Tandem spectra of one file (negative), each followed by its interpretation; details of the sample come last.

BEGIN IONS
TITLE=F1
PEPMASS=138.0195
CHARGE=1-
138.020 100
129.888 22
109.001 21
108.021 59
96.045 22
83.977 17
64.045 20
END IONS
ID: Composition C6H4NO3-; not identified further. A better scan would help confirm this. Elutes at 473 s. Collision energy 35.

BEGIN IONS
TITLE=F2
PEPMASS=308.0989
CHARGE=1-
274.305 7
246.790 6
170.046 13 C7H8NO4-
150.004 11 C3H4NO6-
149.997 12
149.988 13
149.980 13
149.972 12
98.061 12 C5H8NO-
87.008 100 C3H3O3-
71.044 7
END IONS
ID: [M-H]- of C11H19NO9; best candidate, uncertain: N-acetylneuraminate, CC(=O)NC1C(O)CC(O)(C(=O)O)OC1C(O)C(O)CO. Class: Organooxygen compounds. Elutes at 473 s. Collision energy 35.
Candidates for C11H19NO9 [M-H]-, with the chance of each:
- 0.67 N-acetylneuraminate, CC(=O)NC1C(O)CC(O)(C(=O)O)OC1C(O)C(O)CO
- 0.06 Aceneuramic acid, CC(=O)NC(C(O)CC(=O)C(=O)O)C(O)C(O)C(O)CO
- 0.27 none of these

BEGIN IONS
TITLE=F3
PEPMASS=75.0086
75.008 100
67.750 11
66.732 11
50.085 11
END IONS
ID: Composition C2H3O3-; not identified further. Possibly formed in the source. Elutes at 476 s. Collision energy 35.

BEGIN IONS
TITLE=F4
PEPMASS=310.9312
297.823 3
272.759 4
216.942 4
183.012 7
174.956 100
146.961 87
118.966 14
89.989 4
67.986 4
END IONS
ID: Reads as inorganic or metal-containing ion. Elutes at 476 s. Collision energy 35.

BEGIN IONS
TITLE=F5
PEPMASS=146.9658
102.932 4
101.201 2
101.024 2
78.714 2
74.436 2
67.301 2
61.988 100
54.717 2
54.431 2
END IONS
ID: Reads as inorganic or metal-containing ion. A better scan would help confirm this. The spectrum may be mixed. Elutes at 478 s. Collision energy 35.

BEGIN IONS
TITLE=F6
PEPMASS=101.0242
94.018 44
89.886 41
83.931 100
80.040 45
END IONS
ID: Best ion formula, uncertain: C4H5O3-. A better scan would help confirm this. The spectrum may be mixed. Elutes at 478 s. Collision energy 35.

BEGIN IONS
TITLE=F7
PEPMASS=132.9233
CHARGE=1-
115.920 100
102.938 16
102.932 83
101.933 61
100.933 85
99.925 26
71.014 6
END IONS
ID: Reads as inorganic or metal-containing ion. Elutes at 479 s. Collision energy 35.

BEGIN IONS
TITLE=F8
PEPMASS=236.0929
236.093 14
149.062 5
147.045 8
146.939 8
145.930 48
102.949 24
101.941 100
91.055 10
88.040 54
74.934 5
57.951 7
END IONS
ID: C12H14NO4-; most likely C12H15NO4 as [M-H]-. No structure assigned. Some main peaks are unassigned, so the spectrum may be mixed. The spectrum may be mixed. Elutes at 480 s. Collision energy 35.

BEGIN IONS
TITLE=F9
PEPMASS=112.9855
112.985 5 precursor
101.029 2
99.006 2
84.990 6 CF3O- loss of CO
69.034 4
68.995 100 CF3- loss of CO2
END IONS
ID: Likely Trifluoroacetic acid, O=C(O)C(F)(F)F (C2HF3O2, [M-H]-). Class: Carboxylic acids and derivatives. Elutes at 481 s. Collision energy 35.
Candidates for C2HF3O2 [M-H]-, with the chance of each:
- 0.81 Trifluoroacetic acid, O=C(O)C(F)(F)F
- 0.19 none of these

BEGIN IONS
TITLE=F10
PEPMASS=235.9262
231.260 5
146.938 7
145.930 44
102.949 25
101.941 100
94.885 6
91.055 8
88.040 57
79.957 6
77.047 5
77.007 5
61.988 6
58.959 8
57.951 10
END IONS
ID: Reads as inorganic or metal-containing ion. Elutes at 481 s. Collision energy 35.

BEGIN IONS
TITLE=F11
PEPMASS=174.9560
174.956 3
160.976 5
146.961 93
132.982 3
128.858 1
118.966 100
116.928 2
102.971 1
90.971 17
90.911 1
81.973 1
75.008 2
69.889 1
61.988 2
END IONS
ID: Likely calcium adduct ion: CaC3H3O6-. Elutes at 483 s. Collision energy 35.

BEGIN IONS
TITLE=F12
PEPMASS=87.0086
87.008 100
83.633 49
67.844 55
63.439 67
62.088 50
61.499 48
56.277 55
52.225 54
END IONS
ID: Best ion formula, uncertain: C3H3O3-. Possibly formed in the source. Some main peaks are unassigned, so the spectrum may be mixed. Elutes at 483 s. Collision energy 35.

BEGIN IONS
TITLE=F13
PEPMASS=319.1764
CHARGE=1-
115.040 100 C5H7O3-
83.923 6
79.044 6
59.014 32 C2H3O2-
57.026 7
END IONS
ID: Best ion formula, uncertain: C15H27O7-. Elutes at 483 s. Collision energy 35.

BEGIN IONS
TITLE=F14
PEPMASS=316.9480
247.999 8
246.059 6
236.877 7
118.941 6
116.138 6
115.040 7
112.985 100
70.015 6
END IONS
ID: Reads as inorganic or metal-containing ion. A better scan would help confirm this. Elutes at 484 s. Collision energy 35.

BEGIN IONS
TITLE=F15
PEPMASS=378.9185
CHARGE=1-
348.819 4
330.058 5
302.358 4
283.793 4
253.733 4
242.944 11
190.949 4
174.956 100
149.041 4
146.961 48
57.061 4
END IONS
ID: Reads as inorganic or metal-containing ion. Elutes at 484 s. Collision energy 35.

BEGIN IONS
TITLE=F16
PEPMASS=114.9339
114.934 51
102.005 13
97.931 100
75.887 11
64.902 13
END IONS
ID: Reads as inorganic or metal-containing ion. The spectrum may be mixed. Elutes at 484 s. Collision energy 35.

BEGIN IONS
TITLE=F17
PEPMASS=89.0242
89.024 100 precursor
80.387 1
73.206 1
71.014 3 C3H3O2- loss of H2O
59.014 2 C2H3O2- loss of CH2O
52.109 1
END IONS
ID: Tentatively Glyceraldehyde, O=CC(O)CO or a related isomer (C3H6O3, [M-H]-). Elutes at 484 s. Collision energy 35.
Candidates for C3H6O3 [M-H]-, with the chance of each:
- 0.30 Lactic acid, CC(O)C(=O)O
- 0.23 Glyceraldehyde, O=CC(O)CO
- 0.47 none of these

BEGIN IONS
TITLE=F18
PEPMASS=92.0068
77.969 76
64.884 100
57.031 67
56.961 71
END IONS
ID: Reads as inorganic or metal-containing ion. Elutes at 485 s. Collision energy 35.

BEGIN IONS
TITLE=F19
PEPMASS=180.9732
180.974 9 precursor
136.983 48 C2HF3NaO2- loss of CO2
120.871 6
114.091 4
112.985 100 C2F3O2- loss of CHNaO2
93.034 7
92.993 56
92.920 5
54.902 5
52.010 4
END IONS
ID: Likely Trifluoroacetic acid, O=C(O)C(F)(F)F (C2HF3O2, [M-H+HCOONa]-). This ion alone may not settle the call. The spectrum may be mixed. Elutes at 485 s. Collision energy 35.

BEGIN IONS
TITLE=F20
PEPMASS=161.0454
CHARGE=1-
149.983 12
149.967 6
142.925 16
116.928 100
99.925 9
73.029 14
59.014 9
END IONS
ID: Reads as inorganic or metal-containing ion. The spectrum may be mixed. Elutes at 486 s. Collision energy 35.

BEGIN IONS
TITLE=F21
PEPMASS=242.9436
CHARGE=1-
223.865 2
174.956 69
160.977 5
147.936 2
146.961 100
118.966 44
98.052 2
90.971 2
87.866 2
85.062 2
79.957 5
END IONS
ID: Reads as inorganic or metal-containing ion. Elutes at 486 s. Collision energy 35.

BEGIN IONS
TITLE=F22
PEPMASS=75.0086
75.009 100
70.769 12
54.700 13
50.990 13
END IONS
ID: Composition C2H3O3-; not identified further. Possibly formed in the source. Elutes at 487 s. Collision energy 35.

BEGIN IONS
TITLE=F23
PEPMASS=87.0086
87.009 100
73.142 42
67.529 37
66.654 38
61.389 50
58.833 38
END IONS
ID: Composition C3H3O3-; not identified further. Possibly formed in the source. Some main peaks are unassigned, so the spectrum may be mixed. Elutes at 488 s. Collision energy 35.

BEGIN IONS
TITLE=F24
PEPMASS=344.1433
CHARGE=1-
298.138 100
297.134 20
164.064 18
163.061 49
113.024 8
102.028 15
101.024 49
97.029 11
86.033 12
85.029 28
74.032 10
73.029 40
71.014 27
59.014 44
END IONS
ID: Composition C16H23O8-; not identified further. What was isolated is the M+1 isotope of that ion. Elutes at 488 s. Collision energy 35.

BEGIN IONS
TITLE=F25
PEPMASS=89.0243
89.024 100 precursor
79.032 1
71.014 4 C3H3O2- loss of H2O
60.241 2
END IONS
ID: C3H5O3-; most likely C3H6O3 as [M-H]-. No structure assigned. A better scan would help confirm this. Elutes at 490 s. Collision energy 35.
Candidates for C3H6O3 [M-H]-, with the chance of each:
- 0.24 Dihydroxyacetone, O=C(CO)CO
- 0.76 none of these

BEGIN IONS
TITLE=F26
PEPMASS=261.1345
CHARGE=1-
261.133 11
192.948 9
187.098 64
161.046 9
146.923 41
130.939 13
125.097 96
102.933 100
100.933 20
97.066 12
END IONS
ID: Composition C12H21O6-; not identified further. Elutes at 492 s. Collision energy 35.

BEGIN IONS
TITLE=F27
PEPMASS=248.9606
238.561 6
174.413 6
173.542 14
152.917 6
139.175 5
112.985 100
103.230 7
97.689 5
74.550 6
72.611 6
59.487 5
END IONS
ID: Reads as inorganic or metal-containing ion. A better scan would help confirm this. Elutes at 492 s. Collision energy 35.

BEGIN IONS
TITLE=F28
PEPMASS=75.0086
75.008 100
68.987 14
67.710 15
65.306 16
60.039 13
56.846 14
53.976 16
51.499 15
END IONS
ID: Composition C2H3O3-; not identified further. Possibly formed in the source. Some main peaks are unassigned, so the spectrum may be mixed. Elutes at 492 s. Collision energy 35.

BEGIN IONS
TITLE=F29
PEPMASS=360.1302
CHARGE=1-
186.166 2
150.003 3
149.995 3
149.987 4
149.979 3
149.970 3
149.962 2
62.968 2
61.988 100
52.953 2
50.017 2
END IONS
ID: Best ion formula, uncertain: C15H22NO9-. A better scan would help confirm this. Elutes at 493 s. Collision energy 35.

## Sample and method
Sample origin: Homo sapiens
MS platform: Thermo Fusion Tribrid Orbitrap
Preparation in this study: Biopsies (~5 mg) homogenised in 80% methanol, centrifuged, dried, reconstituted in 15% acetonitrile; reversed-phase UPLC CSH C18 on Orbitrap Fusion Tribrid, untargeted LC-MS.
Clinical group: ulcerative colitis
Treatment: before FMT-AID
Material: colon biopsy
Sample: factor: Pre-FMT; sample source: Biopsy
Dataset: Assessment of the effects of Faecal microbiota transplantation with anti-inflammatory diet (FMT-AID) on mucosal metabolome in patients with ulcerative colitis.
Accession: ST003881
